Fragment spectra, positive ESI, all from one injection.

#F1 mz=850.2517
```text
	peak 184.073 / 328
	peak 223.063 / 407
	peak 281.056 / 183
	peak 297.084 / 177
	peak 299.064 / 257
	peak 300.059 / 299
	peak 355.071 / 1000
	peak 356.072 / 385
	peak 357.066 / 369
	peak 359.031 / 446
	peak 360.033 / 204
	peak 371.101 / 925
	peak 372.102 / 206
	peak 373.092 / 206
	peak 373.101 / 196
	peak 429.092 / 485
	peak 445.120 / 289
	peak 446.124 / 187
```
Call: Reads as siloxane background ion. A better scan would help confirm this. Confidence 0.93. Retention time: 11.9 min.

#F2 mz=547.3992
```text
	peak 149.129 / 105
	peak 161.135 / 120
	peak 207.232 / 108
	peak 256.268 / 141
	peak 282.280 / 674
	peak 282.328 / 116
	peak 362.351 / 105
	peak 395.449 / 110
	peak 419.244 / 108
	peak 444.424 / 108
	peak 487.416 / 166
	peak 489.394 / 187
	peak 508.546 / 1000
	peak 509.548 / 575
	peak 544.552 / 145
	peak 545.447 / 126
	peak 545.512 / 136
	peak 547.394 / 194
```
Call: Ion formula probably C33H55O6+. A better scan would help confirm this. Much of the strong signal is not assigned to this ion. Retention time: 10.7 min.

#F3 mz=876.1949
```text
	peak 81.029 / 211
	peak 127.046 / 140
	peak 136.064 / 144
	peak 137.052 / 135
	peak 152.057 / 1000 "C5H6N5O+"
	peak 152.087 / 278
	peak 153.057 / 307
	peak 161.060 / 273
	peak 207.075 / 362
	peak 216.113 / 144
	peak 225.087 / 216
	peak 232.083 / 491
	peak 305.051 / 582
	peak 397.206 / 135
	peak 403.095 / 142
	peak 458.211 / 144
	peak 628.102 / 147
	peak 876.189 / 171 "C30H40N9O18P2+ (precursor)"
```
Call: Ion formula probably C30H40N9O18P2+. Class: Pyrimidine nucleotides. Confidence 0.57. Retention time: 2.7 min.
Structure candidates for C30H39N9O18P2 [M+H]+, most likely first: Cc1cn(C2CC(O)C(COP(=O)(O)OC3CC(n4cnc5c(=O)[nH]c(N)nc54)OC3COP(=O)(O)OC3CC(n4cc(C)c(=O)[nH]c4=O)OC3CO)O2)c(=O)[nH]c1=O, p=18%; Cc1cn(C2CC(OP(=O)(O)OCC3OC(n4cc(C)c(=O)[nH]c4=O)CC3OP(=O)(O)OCC3OC(n4cnc5c(=O)[nH]c(N)nc54)CC3O)C(CO)O2)c(=O)[nH]c1=O, p=12%; none of these, p=70%

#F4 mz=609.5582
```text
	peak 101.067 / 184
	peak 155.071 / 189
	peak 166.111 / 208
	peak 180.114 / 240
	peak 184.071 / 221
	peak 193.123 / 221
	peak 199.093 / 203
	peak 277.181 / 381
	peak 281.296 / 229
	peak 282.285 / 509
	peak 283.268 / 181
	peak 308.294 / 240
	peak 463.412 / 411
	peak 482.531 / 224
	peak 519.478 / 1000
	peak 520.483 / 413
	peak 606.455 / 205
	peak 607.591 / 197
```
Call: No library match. No formula scored well. Retention time: 11.6 min.

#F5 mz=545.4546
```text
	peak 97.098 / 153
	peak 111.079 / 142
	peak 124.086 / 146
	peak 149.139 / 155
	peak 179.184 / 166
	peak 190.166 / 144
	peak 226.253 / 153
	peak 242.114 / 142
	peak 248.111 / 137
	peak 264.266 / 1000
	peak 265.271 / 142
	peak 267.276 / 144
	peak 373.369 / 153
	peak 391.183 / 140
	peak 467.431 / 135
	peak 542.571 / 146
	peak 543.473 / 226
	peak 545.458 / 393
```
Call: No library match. No formula scored well. Small ions: 149.139 C5H17N4O+. Retention time: 12.2 min.

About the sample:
Species named by the depositors: Pseudomonas aeruginosa group
Instrument: maXis
Setting: pH 6
Health: cystic fibrosis
Material: sputum culture in artificial CF medium
Dataset: WinCF pH Experiments
Tags: cystic fibrosis
